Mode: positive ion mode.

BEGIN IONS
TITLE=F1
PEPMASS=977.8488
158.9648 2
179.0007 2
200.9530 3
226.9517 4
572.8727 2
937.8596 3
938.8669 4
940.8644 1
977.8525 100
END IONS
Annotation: Likely siloxane background ion. A better scan would help confirm this. (p = 0.92). It comes off at 15.0 min.

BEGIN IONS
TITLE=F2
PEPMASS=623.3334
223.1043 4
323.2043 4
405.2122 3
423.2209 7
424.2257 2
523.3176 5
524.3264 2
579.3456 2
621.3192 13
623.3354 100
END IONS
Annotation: Ion C27H48N6NaO9+, likely [M+Na]+ of C27H48N6O9; structure open. (p = 0.98). It comes off at 6.1 min.
Candidates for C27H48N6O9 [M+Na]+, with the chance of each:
- 0.30 deferrioxamine E, O=C1CCC(O)=NCCCCCN(O)C(=O)CCC(O)=NCCCCCN(O)C(=O)CCC(O)=NCCCCCN1O
- 0.70 something else
Fragment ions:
- 623.3354: C27H48N6NaO9+ precursor
- 579.3456: C26H48N6NaO7+

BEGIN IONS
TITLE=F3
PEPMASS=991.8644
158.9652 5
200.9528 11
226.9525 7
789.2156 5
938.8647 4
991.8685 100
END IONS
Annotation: Likely siloxane background ion. A better scan would help confirm this. (p = 0.93). It comes off at 15.1 min.

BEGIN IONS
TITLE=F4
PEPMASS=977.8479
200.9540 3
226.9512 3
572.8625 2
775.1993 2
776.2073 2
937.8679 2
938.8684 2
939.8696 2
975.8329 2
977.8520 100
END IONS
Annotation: Likely siloxane background ion. A better scan would help confirm this. (p = 0.93). It comes off at 14.0 min.

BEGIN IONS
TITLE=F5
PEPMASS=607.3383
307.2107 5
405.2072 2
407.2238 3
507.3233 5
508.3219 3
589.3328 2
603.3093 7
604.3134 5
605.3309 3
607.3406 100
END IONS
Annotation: Ion C27H48N6NaO8+, likely [M+Na]+ of C27H48N6O8; structure open. A better scan would help confirm this. (p = 0.80). It comes off at 5.6 min.
Candidates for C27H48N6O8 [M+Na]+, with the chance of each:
- 0.25 dehydroxynocardamine, O=C1CCC(O)=NCCCCCN=C(O)CCC(O)=NCCCCCN(O)C(=O)CCC(O)=NCCCCCN1O
- 0.75 something else
Fragment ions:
- 607.3406: C27H48N6NaO8+ precursor
- 589.3328: C27H46N6NaO7+

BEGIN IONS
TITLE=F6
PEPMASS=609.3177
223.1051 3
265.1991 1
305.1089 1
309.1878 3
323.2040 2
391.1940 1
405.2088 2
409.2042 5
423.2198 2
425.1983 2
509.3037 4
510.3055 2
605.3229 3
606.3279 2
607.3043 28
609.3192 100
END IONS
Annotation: Ion formula probably C26H46N6NaO9+. It comes off at 5.3 min.

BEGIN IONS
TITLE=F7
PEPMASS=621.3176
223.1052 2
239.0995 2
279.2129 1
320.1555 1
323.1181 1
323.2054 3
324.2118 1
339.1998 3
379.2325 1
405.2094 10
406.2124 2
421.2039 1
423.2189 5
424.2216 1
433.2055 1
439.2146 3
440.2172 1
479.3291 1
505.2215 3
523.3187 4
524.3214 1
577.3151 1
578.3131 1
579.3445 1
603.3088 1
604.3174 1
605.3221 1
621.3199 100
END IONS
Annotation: Ion C27H46N6NaO9+, likely [M+Na]+ of C27H46N6O9; structure open. Likely class: Macrolactams. (p = 0.80). It comes off at 5.7 min.
Candidates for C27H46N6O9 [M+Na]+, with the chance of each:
- 0.16 O=C1C=CC(=O)N(O)CCCCCNC(=O)CCC(=O)N(O)CCCCCNC(=O)CCC(=O)N(O)CCCCCN1 (in silico)
- 0.84 something else
Fragment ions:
- 621.3199: C27H46N6NaO9+ precursor
- 603.3088: C27H44N6NaO8+
- 578.3131: C26H45N5NaO8+

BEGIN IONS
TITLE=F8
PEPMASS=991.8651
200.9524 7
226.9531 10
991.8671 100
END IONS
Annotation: Likely siloxane background ion. A better scan would help confirm this. (p = 0.93). It comes off at 13.7 min.

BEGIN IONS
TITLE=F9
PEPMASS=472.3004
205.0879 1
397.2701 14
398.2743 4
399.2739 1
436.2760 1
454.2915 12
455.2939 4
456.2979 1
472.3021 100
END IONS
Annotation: [M+Na]+ of C26H43NO5; best candidate, uncertain: glycodeoxycholic acid, CC(CCC(=O)NCC(=O)O)C1CCC2C3CCC4CC(O)CCC4(C)C3CC(O)C12C. Likely class: Steroids and steroid derivatives. (p = 0.68). It comes off at 10.7 min.
Candidates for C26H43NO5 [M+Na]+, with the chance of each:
- 0.68 glycodeoxycholic acid, CC(CCC(=O)NCC(=O)O)C1CCC2C3CCC4CC(O)CCC4(C)C3CC(O)C12C
- 0.04 Glycoursodeoxycholic acid, CC(CCC(=O)NCC(=O)O)C1CCC2C3C(O)CC4CC(O)CCC4(C)C3CCC12C
- 0.04 Glycohyodeoxycholic acid, CC(CCC(=O)NCC(=O)O)C1CCC2C3CC(O)C4CC(O)CCC4(C)C3CCC12C
- 0.24 something else
Fragment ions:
- 472.3021: C26H43NNaO5+ precursor
- 454.2915: C26H41NNaO4+
- 397.2701: C24H38NaO3+
- 205.0879: C12H13O3+

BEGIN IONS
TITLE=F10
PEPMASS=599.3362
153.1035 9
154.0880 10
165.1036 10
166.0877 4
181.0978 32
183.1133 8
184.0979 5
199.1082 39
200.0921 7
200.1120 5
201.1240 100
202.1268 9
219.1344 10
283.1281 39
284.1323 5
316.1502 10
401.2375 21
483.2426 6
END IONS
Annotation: Ion C27H47N6O9+, likely [M+H]+ of C27H46N6O9; structure open. Likely class: Macrolactams. (p = 0.88). It comes off at 5.6 min.
Candidates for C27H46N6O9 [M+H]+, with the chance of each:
- 0.15 O=C1CCC(=O)N(O)CCCCCNC(=O)CCC(=O)N(O)CCCCCNC(=O)CCC(=O)N(O)CCCC=CN1 (in silico)
- 0.85 something else
Fragment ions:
- 483.2426: C22H35N4O8+
- 201.1240: C9H17N2O3+
- 199.1082: C9H15N2O3+
- 184.0979: C9H14NO3+
- 183.1133: C9H15N2O2+
- 181.0978: C9H13N2O2+
- 166.0877: C9H12NO2+
- 165.1036: C9H13N2O+
- 154.0880: C8H12NO2+
- 153.1035: C8H13N2O+

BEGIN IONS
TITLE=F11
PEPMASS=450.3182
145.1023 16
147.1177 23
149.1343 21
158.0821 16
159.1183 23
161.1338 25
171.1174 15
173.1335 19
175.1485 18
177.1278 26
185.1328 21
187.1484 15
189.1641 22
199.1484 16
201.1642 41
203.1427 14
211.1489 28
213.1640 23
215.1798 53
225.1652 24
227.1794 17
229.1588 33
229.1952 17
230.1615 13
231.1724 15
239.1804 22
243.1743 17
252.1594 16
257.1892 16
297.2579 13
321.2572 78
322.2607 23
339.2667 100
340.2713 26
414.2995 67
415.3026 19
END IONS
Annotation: Likely Glycoursodeoxycholic acid, CC(CCC(=O)NCC(=O)O)C1CCC2C3C(O)CC4CC(O)CCC4(C)C3CCC12C (C26H43NO5, [M+H]+). Likely class: Steroids and steroid derivatives. (p = 0.80). It comes off at 10.7 min.
Candidates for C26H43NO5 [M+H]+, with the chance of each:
- 0.80 Glycoursodeoxycholic acid, CC(CCC(=O)NCC(=O)O)C1CCC2C3C(O)CC4CC(O)CCC4(C)C3CCC12C
- 0.03 glycodeoxycholic acid, CC(CCC(=O)NCC(=O)O)C1CCC2C3CCC4CC(O)CCC4(C)C3CC(O)C12C
- 0.17 something else
Fragment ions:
- 414.2995: C26H40NO3+
- 339.2667: C24H35O+
- 321.2572: C24H33+
- 297.2579: C22H33+
- 257.1892: C18H25O+
- 252.1594: C14H22NO3+
- 243.1743: C17H23O+
- 239.1804: C18H23+
- 231.1724: C16H23O+
- 229.1952: C17H25+
- 229.1588: C16H21O+
- 227.1794: C17H23+
- 225.1652: C17H21+
- 215.1798: C16H23+
- 213.1640: C16H21+
- 211.1489: C16H19+
- 203.1427: C14H19O+
- 201.1642: C15H21+
- 199.1484: C15H19+
- 189.1641: C14H21+
- 187.1484: C14H19+
- 185.1328: C14H17+
- 177.1278: C12H17O+
- 175.1485: C13H19+
- 173.1335: C13H17+
- 171.1174: C13H15+
- 161.1338: C12H17+
- 159.1183: C12H15+
- 158.0821: C7H12NO3+ from *C(C)CCC(=O)NCC(=O)O
- 149.1343: C11H17+
- 147.1177: C11H15+
- 145.1023: C11H13+

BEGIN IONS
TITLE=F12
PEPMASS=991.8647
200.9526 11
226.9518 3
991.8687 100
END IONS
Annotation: Likely siloxane background ion. A better scan would help confirm this. (p = 0.93). It comes off at 13.8 min.

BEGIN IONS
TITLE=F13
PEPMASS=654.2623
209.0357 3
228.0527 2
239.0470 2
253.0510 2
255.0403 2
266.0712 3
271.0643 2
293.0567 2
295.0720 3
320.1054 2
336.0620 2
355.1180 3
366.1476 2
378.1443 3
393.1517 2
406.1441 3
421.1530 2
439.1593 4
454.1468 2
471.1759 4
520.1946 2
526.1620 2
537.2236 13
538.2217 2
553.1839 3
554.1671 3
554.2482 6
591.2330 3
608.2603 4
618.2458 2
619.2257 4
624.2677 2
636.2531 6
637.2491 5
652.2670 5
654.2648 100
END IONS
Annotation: Precursor loses H2O to 636.2531, H2O + NH3 to 619.2257, 2 H2O to 618.2458, CH2O2 to 608.2603. Tentative formulas, best first: C31H45NO12P+ 0.59; C33H40N3O11+ 0.19; C36H41NNaO9+ 0.14. The first would be C31H44NO12P as [M+H]+. If C31H45NO12P+: peaks explained: 637.2491 C31H42O12P+, 636.2531 C31H43NO11P+, 619.2257 C31H40O11P+, 618.2458 C31H41NO10P+, 608.2603 C30H43NO10P+, 554.2482 C27H41NO9P+, 553.1839 C26H34O11P+, 538.2217 C26H37NO9P+, 537.2236 C27H38O9P+, 471.1759 C22H32O9P+, 454.1468 C17H29NO11P+, 366.1476 C18H25NO5P+, 295.0720 C14H16O5P+, 293.0567 C14H14O5P+, 255.0403 C11H12O5P+, 253.0510 C15H9O4+, 239.0470 C11H12O4P+, 228.0527 C9H10NO6+, 209.0357 C10H10O3P+. It comes off at 3.6 min.

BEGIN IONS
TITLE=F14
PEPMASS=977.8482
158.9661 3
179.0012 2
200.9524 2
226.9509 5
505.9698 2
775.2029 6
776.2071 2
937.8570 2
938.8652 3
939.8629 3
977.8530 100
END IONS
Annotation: Likely siloxane background ion. A better scan would help confirm this. (p = 0.93). It comes off at 13.2 min.

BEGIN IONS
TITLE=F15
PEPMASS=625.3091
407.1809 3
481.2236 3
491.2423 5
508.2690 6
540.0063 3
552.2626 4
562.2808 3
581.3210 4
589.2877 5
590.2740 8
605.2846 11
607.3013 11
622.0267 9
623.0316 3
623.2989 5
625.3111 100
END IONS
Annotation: Precursor loses H2O to 607.3013, H2O + NH3 to 590.2740, 2 H2O to 589.2877, CO2 to 581.3210. It comes off at 3.8 min.

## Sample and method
Organism or sample type: Streptomyces
Instrument: Bruker maXis ESI Quadrupole TOF
Preparation in this study: Strains grown on YPM agar up to 14 days; agar cores extracted with MeOH, SPE (Evolute ABN), C18 UPLC with water/MeOH 0.1% formic acid gradient, Bruker maXis Q-TOF positive ESI, m/z 150-1550.
Sample metadata: medium: YPM agar; extract: methanol, solid phase extraction; material: agar culture extract
Keywords: Streptomyces, Insect-associated
Accession: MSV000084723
